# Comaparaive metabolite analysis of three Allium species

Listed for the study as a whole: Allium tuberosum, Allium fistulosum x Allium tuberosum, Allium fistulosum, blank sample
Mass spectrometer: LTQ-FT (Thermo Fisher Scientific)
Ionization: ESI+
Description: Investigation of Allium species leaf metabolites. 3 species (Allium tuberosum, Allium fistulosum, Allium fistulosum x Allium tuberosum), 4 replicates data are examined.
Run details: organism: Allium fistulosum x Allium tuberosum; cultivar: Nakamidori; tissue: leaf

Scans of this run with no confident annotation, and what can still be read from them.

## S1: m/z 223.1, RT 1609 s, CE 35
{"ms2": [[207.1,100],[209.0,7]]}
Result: Reads as siloxane background ion. A better scan would help confirm this.

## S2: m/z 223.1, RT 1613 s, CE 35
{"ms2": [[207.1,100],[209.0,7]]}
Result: Reads as siloxane background ion. A better scan would help confirm this.

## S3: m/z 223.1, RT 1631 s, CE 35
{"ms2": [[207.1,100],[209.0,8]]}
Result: Reads as siloxane background ion. A better scan would help confirm this.

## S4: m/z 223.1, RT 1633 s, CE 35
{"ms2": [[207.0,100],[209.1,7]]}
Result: Reads as siloxane background ion. A better scan would help confirm this.

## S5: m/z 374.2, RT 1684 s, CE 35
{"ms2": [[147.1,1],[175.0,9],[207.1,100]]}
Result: Tentative composition C20H24NO6+. A better scan would help confirm this.

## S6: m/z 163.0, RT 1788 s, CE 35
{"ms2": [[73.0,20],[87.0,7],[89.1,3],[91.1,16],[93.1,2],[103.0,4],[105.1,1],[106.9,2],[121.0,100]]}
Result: Reads as inorganic or metal-containing ion. A better scan would help confirm this.

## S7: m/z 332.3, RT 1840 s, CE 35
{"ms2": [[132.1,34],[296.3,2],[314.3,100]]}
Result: Tentative composition C18H38NO4+. A better scan would help confirm this.

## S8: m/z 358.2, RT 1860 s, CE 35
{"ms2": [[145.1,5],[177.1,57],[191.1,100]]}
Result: Tentative composition C20H24NO5+. A better scan would help confirm this.
